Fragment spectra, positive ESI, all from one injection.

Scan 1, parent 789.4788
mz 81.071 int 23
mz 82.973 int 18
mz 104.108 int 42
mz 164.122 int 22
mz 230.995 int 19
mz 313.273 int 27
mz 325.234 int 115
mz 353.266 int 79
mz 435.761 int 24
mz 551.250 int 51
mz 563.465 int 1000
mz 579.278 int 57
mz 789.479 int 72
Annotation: A weak lead: SQDG 30:0, C39H74O12S, [M+Na]+. Eluted at 12.6 min.
Assigned peaks: 325.234 C17H34NaO4+; 353.266 C19H38NaO4+; 551.250 C23H44NaO11S+; 563.465 C33H64NaO5+; 789.479 C39H74NaO12S+ (precursor)

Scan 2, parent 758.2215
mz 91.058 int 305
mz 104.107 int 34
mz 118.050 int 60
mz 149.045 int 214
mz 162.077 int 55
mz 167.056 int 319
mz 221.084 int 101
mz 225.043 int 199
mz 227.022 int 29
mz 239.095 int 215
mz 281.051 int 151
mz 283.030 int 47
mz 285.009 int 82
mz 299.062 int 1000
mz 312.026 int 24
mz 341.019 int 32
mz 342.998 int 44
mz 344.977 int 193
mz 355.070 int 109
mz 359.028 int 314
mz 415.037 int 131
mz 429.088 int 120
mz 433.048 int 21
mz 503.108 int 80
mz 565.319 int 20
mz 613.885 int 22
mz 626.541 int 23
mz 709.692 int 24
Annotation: Low-mass fragments fit 162.077 C6H12NO4+, 149.045 C5H9O5+, 118.050 C4H8NO3+. Eluted at 13.0 min.

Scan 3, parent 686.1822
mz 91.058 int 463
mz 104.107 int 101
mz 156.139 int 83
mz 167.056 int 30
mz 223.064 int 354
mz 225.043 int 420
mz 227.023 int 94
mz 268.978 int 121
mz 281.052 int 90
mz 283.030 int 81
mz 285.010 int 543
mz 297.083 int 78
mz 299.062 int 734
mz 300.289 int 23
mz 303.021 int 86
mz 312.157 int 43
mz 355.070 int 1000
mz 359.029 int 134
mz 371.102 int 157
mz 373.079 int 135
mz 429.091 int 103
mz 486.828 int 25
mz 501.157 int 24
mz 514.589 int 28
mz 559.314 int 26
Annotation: Likely siloxane background ion. Eluted at 13.0 min.

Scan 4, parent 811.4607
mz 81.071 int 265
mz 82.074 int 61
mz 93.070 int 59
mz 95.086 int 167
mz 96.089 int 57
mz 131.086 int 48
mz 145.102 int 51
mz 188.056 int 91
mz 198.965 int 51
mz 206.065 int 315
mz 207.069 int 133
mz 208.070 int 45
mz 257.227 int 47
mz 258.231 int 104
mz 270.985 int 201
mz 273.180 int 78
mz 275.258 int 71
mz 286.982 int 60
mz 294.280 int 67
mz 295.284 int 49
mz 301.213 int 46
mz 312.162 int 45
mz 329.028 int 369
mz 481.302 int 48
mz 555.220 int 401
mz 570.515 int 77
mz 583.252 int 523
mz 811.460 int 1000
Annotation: Ion formula probably C44H68NaO12+. Eluted at 13.0 min.
Assigned peaks: 81.071 C6H9+; 93.070 C7H9+; 95.086 C7H11+; 131.086 C10H11+; 145.102 C11H13+; 257.227 C19H29+; 275.258 C16H35O3+; 329.028 C14H10NaO8+; 481.302 C23H45O10+; 555.220 C28H36NaO10+; 583.252 C30H40NaO10+; 811.460 C44H68NaO12+ (precursor)

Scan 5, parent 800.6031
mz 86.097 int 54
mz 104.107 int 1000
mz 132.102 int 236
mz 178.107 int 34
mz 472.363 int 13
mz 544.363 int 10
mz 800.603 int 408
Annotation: Ion formula probably C48H82NO8+. Eluted at 13.1 min.
Assigned peaks: 86.097 C5H12N+; 104.107 C5H14NO+; 132.102 C6H14NO2+; 800.603 C48H82NO8+ (precursor)

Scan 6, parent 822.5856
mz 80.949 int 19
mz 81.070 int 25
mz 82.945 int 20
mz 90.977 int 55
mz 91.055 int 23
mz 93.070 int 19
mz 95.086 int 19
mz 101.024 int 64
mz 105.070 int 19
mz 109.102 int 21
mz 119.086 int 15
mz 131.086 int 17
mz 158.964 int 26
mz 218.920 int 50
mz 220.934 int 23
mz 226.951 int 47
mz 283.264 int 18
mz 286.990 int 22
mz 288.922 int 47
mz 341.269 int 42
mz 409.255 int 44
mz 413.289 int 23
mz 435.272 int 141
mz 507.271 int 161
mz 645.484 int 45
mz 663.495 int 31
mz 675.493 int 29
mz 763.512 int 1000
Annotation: Ion formula probably C48H81NNaO8+. Eluted at 13.1 min.
Assigned peaks: 101.024 C4H5O3+; 341.269 C20H37O4+; 435.272 C23H40NaO6+; 507.271 C29H40NaO6+; 645.484 C41H66NaO4+; 763.512 C45H72NaO8+

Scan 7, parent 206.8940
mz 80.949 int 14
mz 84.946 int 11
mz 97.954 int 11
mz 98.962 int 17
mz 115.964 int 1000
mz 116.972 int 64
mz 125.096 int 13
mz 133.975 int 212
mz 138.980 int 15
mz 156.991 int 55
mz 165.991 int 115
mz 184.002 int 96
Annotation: Likely inorganic or metal-containing ion. Eluted at 13.1 min.

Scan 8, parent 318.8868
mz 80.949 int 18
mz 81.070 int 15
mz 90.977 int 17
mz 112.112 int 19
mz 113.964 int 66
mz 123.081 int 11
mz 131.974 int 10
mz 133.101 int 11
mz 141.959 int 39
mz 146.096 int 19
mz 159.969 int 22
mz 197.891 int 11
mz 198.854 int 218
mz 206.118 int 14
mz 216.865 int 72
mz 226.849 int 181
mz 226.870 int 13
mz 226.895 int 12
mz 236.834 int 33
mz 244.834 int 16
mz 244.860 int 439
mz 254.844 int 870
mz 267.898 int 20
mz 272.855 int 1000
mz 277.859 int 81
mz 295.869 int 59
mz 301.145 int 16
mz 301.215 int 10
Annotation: Likely inorganic or metal-containing ion. Eluted at 13.2 min.

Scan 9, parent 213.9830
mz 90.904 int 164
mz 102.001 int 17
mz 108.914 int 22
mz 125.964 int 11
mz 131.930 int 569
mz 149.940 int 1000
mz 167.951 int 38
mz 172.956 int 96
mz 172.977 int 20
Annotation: Likely inorganic or metal-containing ion. Eluted at 13.2 min.

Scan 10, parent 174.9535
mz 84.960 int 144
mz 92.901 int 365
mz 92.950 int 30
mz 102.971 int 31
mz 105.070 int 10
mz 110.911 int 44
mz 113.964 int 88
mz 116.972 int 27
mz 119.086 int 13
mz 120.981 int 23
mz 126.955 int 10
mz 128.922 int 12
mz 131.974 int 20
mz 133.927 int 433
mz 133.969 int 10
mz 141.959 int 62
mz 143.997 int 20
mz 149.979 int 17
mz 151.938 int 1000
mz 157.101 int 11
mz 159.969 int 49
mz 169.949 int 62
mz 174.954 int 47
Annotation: Likely inorganic or metal-containing ion. Eluted at 13.2 min.

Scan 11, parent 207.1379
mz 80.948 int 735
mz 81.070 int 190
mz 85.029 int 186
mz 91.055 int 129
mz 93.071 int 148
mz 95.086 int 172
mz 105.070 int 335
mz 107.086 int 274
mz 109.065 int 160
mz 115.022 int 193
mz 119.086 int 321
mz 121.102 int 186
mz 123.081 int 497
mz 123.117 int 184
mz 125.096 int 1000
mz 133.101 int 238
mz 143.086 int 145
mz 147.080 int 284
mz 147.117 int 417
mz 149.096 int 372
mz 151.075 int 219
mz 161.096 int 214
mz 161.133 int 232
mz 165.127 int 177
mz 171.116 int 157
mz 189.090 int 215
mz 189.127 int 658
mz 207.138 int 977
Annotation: C13H19O2+; most likely C13H18O2 as [M+H]+. No structure assigned. Eluted at 13.5 min.
Assigned peaks: 81.070 C6H9+; 85.029 C4H5O2+; 91.055 C7H7+; 93.071 C7H9+; 95.086 C7H11+; 105.070 C8H9+; 107.086 C8H11+; 109.065 C7H9O+; 119.086 C9H11+; 121.102 C9H13+; 123.081 C8H11O+; 123.117 C9H15+; 125.096 C8H13O+; 133.101 C10H13+; 143.086 C11H11+; 147.080 C10H11O+; 147.117 C11H15+; 149.096 C10H13O+; 151.075 C9H11O2+; 161.096 C11H13O+; 161.133 C12H17+; 165.127 C11H17O+; 171.116 C13H15+; 189.127 C13H17O+; 207.138 C13H19O2+ (precursor)

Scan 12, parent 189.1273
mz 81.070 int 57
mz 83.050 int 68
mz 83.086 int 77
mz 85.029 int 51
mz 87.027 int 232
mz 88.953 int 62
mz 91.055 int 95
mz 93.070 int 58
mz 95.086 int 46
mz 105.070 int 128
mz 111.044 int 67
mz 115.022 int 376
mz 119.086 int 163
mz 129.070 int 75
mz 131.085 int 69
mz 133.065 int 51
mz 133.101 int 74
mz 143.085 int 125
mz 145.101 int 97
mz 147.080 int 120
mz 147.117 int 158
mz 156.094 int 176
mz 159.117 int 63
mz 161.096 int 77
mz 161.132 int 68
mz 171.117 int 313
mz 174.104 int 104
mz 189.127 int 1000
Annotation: Ion formula C13H17O+; adduct and structure open. Eluted at 14.0 min.
Assigned peaks: 81.070 C6H9+; 83.050 C5H7O+; 83.086 C6H11+; 91.055 C7H7+; 93.070 C7H9+; 95.086 C7H11+; 105.070 C8H9+; 119.086 C9H11+; 129.070 C10H9+; 131.085 C10H11+; 133.065 C9H9O+; 133.101 C10H13+; 143.085 C11H11+; 145.101 C11H13+; 147.080 C10H11O+; 147.117 C11H15+; 156.094 C12H12+•; 159.117 C12H15+; 161.096 C11H13O+; 161.132 C12H17+; 171.117 C13H15+; 174.104 C12H14O+•; 189.127 C13H17O+ (precursor)

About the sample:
Species named by the depositors: Lingulodinium
Instrument: Q Exactive
Preparation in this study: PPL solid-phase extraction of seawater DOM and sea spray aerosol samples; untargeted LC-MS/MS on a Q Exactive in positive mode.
Study design: Environmental metabolomics of seawater dissolved organic matter and sea spray aerosol collected during a spring dinoflagellate red tide at a coastal pier. Samples were taken on successive days to follow changes over the bloom.
Material: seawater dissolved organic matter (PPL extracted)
Setting: coastal pier, red tide bloom
Method: positive mode
Title: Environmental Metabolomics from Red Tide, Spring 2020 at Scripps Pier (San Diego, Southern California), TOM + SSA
